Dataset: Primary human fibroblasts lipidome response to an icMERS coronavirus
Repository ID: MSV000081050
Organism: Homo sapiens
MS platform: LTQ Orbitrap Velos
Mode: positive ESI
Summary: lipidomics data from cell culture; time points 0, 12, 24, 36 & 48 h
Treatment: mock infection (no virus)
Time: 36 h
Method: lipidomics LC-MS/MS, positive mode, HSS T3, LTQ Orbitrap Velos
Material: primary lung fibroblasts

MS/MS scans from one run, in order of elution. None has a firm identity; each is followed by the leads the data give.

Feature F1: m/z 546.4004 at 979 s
98.917:3 98.929:3 120.966:4 121.065:34[C8H9O+] 128.953:3 133.086:100 135.080:5[C9H11O+] 147.080:9[C10H11O+] 149.096:4 163.113:4 165.091:46[C10H13O2+] 173.118:3 177.112:22 184.073:14[C9H12O4+•] 207.998:30 209.117:19[C12H17O3+] 221.137:3 245.007:3 247.205:51[C17H27O+] 273.222:6[C19H29O+] 285.271:3 291.232:84[C19H31O2+] 315.182:4 329.265:3 335.256:4 339.290:17[C21H39O3+] 403.232:14[C20H35O8+] 459.248:24 529.374:4
Assignment: [M+NH4]+ of C29H52O8; a weak lead is CCCCCCCCCc1ccc(OCCOCCOCCOCCOCCOCCOCCO)cc1 or something close to it. Confidence 0.51.
Ranked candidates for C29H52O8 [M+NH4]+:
CCCCCCCCCc1ccc(OCCOCCOCCOCCOCCOCCOCCO)cc1 21%
CCCCCCC(C)(C)c1ccc(OCCOCCOCCOCCOCCOCCOCCO)cc1 17%
something else 62%

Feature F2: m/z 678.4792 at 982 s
121.065:20[C8H9O+] 131.070:8[C6H11O3+] 131.169:2 133.086:100[C6H13O3+] 135.080:4[C9H11O+] 147.080:12[C10H11O+] 149.023:9[C8H5O3+] 149.096:8[C10H13O+] 161.888:2 163.112:4[C11H15O+] 165.091:20[C10H13O2+] 167.106:2 174.065:2 175.096:3 175.115:3 177.112:22[C8H17O4+] 184.074:4 191.107:7[C12H15O2+] 193.049:10[C10H9O4+] 193.122:3 199.076:2 209.117:7[C12H17O3+] 247.206:53[C17H27O+] 273.222:4[C19H29O+] 289.257:3 291.232:84[C19H31O2+] 317.249:3 319.264:2 341.069:3 401.128:4 427.132:3 471.730:2 511.124:2 575.157:5 661.227:12 669.843:2
Assignment: [M+NH4]+ of C35H64O11; a weak lead is CCCCCCCCCc1ccc(OCCOCCOCCOCCOCCOCCOCCOCCOCCOCCO)cc1 or something close to it. Likely class: Phenol ethers. Confidence 0.52.
Ranked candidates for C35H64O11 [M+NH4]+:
CCCCCCCCCc1ccc(OCCOCCOCCOCCOCCOCCOCCOCCOCCOCCO)cc1 34%
CC(C)CC(C)CC(C)c1ccc(OCCOCCOCCOCCOCCOCCOCCOCCOCCOCCO)cc1 6%
CCC(C)CCC(CC)c1ccc(OCCOCCOCCOCCOCCOCCOCCOCCOCCOCCO)cc1 6%
CCCCCCC(C)(C)c1ccc(OCCOCCOCCOCCOCCOCCOCCOCCOCCOCCO)cc1 4%
CC(C)CCCCCCc1ccc(OCCOCCOCCOCCOCCOCCOCCOCCOCCOCCO)cc1 3%
something else 47%

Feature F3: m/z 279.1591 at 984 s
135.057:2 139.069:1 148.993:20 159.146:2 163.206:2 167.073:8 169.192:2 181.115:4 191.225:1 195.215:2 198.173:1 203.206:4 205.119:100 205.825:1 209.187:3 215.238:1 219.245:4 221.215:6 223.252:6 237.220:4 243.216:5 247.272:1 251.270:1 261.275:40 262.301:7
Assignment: Composition C16H23O4+; not identified further. This scan alone may not settle the call. Much of the strong signal is not assigned to this ion.

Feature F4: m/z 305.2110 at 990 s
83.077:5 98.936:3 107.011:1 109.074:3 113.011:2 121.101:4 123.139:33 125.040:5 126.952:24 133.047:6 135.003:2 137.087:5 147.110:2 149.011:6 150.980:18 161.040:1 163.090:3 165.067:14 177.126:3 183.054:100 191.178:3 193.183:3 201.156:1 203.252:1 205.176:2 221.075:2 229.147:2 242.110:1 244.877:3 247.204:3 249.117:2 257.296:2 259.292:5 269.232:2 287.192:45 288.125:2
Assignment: Composition C19H29O3+; not identified further. This scan alone may not settle the call. Much of the strong signal is not assigned to this ion.

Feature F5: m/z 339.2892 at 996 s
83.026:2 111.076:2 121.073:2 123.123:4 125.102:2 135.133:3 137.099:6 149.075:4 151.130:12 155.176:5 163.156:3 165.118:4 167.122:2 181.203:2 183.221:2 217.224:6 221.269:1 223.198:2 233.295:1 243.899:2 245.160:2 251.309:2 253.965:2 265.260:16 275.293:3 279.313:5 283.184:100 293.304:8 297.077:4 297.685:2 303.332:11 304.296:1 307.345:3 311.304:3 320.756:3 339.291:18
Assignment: Composition C21H39O3+; not identified further. This scan alone may not settle the call. Much of the strong signal is not assigned to this ion.

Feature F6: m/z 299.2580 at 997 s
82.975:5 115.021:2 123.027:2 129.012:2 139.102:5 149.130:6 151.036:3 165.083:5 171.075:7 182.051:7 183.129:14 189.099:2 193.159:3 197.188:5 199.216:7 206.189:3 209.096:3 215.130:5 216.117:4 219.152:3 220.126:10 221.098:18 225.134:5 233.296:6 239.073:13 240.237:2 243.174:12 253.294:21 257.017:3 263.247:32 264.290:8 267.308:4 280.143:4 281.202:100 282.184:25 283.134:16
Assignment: Tentative composition C18H35O3+. Much of the strong signal is not assigned to this ion.

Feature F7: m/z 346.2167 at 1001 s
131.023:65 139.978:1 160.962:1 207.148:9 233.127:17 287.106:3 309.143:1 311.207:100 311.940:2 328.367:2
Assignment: Tentative composition C24H28NO+. This scan alone may not settle the call. Much of the strong signal is not assigned to this ion.

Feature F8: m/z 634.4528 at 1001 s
103.961:3 121.065:23[C8H9O+] 131.070:4[C6H11O3+] 133.086:100[C6H13O3+] 135.079:4 147.081:17[C10H11O+] 149.096:8[C10H13O+] 150.962:3 158.174:3 163.111:8[C11H15O+] 165.091:27[C10H13O2+] 177.112:26[C8H17O4+] 191.107:6[C12H15O2+] 193.121:4 209.117:8[C12H17O3+] 219.803:3 229.787:3 247.205:43[C17H27O+] 274.944:3 291.232:76[C19H31O2+] 315.061:3 335.257:5[C21H35O3+] 632.348:3
Assignment: Tentatively Nonoxynol-9, CCCCCCCCCc1ccc(OCCOCCOCCOCCOCCOCCOCCOCCOCCO)cc1 (C33H60O10, [M+NH4]+). Likely class: Phenol ethers. Confidence 0.66.
Ranked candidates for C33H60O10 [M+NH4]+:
Nonoxynol-9, CCCCCCCCCc1ccc(OCCOCCOCCOCCOCCOCCOCCOCCOCCO)cc1 66%
CCC(C)CC(C)(CC)c1ccc(OCCOCCOCCOCCOCCOCCOCCOCCOCCO)cc1 6%
CCC(C)CCC(CC)c1ccc(OCCOCCOCCOCCOCCOCCOCCOCCOCCO)cc1 5%
CCCCCCC(C)(C)c1ccc(OCCOCCOCCOCCOCCOCCOCCOCCOCCO)cc1 4%
something else 19%
